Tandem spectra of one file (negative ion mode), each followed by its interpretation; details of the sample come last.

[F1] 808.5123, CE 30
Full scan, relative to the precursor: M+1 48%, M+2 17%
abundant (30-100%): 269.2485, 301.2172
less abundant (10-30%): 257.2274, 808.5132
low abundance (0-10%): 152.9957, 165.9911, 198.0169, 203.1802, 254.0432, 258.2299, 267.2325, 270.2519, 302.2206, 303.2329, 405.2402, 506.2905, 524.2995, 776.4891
Probably PE 38:6, C43H74NO8P, as [M+HCOO]-. (p = 0.72). RT 8.7 min.

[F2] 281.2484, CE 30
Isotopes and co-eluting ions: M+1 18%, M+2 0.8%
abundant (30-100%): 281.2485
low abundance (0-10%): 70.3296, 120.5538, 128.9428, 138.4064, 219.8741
Tentative composition C18H33O2-. A better scan would help confirm this. RT 8.7 min.

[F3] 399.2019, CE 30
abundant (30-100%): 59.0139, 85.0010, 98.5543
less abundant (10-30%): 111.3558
Tentative composition C20H31O8-. A better scan would help confirm this. (p = 0.89) The spectrum may be mixed. RT 8.7 min.

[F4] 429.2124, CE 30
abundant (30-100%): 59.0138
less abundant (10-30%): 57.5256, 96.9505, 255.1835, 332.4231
Tentative composition C21H33O9-. A better scan would help confirm this. (p = 0.78) The spectrum may be mixed. RT 8.7 min.

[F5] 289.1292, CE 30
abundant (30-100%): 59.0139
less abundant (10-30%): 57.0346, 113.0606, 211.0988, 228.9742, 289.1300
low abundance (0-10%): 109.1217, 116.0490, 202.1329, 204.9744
Ion formula C13H21O7-; adduct and structure open. A better scan would help confirm this. (p = 0.95) The spectrum may be mixed. RT 8.8 min.

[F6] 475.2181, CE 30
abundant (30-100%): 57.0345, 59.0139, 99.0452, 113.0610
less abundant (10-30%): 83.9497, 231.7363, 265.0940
Tentative composition C22H35O11-. A better scan would help confirm this. (p = 0.71) The spectrum may be mixed. RT 8.7 min.

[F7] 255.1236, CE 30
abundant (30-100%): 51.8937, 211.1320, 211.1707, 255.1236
Ion formula C13H19O5-; adduct and structure open. A better scan would help confirm this. The spectrum may be mixed. RT 8.7 min.

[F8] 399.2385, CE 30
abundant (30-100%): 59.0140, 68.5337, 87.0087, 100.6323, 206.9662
Ion formula C21H35O7-; adduct and structure open. (p = 0.94) The spectrum may be mixed. RT 8.7 min.

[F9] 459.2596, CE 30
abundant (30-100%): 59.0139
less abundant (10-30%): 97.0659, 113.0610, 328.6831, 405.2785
Tentative composition C23H39O9-. (p = 0.54) The spectrum may be mixed. RT 8.7 min.

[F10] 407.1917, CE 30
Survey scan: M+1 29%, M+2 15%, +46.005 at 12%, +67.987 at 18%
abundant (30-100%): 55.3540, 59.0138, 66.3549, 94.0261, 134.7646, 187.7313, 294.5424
Ion formula C18H31O10-; adduct and structure open. A better scan would help confirm this. Much of the strong signal is not assigned to this ion. RT 8.7 min.

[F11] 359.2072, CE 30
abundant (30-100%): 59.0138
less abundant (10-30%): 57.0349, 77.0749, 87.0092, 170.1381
Tentative composition C18H31O7-. (p = 0.85) The spectrum may be mixed. RT 8.7 min.

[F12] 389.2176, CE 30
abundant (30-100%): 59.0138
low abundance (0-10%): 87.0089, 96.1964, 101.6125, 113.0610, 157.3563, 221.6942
Ion formula C19H33O8-; adduct and structure open. (p = 0.95) The spectrum may be mixed. RT 8.7 min.

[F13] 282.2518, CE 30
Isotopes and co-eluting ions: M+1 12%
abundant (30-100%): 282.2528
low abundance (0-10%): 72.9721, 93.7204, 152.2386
Tentative composition C18H33O2-. What was isolated is the M+1 isotope of that ion. RT 8.7 min.

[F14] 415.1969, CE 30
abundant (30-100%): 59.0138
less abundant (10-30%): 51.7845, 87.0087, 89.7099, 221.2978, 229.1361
Tentative composition C20H31O9-. (p = 0.86) The spectrum may be mixed. RT 8.7 min.

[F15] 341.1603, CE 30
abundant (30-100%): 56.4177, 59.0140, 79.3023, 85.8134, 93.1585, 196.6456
Tentative composition C17H25O7-. A better scan would help confirm this. The spectrum may be mixed. RT 8.7 min.

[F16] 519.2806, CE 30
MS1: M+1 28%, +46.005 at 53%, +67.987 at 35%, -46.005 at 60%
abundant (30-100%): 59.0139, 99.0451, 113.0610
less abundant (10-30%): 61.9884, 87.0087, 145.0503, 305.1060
Tentative composition C25H43O11-. A better scan would help confirm this. (p = 0.71). RT 8.7 min.

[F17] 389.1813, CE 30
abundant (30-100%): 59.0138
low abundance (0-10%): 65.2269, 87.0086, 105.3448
Tentative composition C18H29O9-. (p = 0.67) The spectrum may be mixed. RT 8.8 min.

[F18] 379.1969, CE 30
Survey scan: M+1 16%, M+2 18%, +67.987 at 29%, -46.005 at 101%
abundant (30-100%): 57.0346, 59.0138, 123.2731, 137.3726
Tentative composition C17H31O9-. (p = 0.89). RT 8.7 min.

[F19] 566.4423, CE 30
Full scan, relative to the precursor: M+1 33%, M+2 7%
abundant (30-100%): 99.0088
Tentative composition C33H60NO6-. A better scan would help confirm this. (p = 0.71). RT 8.7 min.

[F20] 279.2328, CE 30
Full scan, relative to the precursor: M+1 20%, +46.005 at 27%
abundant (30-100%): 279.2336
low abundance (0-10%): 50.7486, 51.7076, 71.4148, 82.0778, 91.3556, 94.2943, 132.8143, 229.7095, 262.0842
Tentative composition C18H31O2-. Another ion of the same compound would help confirm this. RT 8.7 min.

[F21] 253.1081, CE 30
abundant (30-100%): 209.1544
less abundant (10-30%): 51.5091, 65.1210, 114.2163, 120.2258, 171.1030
Tentative composition C13H17O5-. Another ion of the same compound would help confirm this. The spectrum may be mixed. RT 8.7 min.

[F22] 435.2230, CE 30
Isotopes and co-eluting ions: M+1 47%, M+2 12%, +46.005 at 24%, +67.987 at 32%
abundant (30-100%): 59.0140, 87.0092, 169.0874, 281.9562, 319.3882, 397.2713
Tentative composition C20H35O10-. (p = 0.51). RT 8.7 min.

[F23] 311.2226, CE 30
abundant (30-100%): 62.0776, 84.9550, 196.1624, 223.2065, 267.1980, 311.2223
Tentative composition C18H31O4-. Possibly formed in the source. The spectrum may be mixed. RT 8.7 min.

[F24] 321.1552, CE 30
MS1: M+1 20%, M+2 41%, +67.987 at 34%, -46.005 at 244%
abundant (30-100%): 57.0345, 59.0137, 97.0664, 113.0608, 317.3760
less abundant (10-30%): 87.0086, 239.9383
Ion formula C14H25O8-; adduct and structure open. A better scan would help confirm this. (p = 0.95). RT 8.7 min.

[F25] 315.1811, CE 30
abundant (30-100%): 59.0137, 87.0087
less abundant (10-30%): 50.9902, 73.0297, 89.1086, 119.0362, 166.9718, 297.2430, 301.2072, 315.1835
Ion formula C16H27O6-; adduct and structure open. A better scan would help confirm this. (p = 0.97) The spectrum may be mixed. RT 8.7 min.

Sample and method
Species: Caenorhabditis elegans
Mass spectrometer: Thermo Orbitrap ID-X Tribrid
Preparation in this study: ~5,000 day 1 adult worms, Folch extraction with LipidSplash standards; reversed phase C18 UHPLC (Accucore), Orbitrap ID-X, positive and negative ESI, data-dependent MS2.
Sample metadata: genotype: osm-8(dr170) ptr-23(dr180) double mutant; time: day 1 adult; medium: NGM plates with OP50, 51 mM NaCl; material: whole worms (day 1 adults); method: negative mode lipidomics, C18
Project: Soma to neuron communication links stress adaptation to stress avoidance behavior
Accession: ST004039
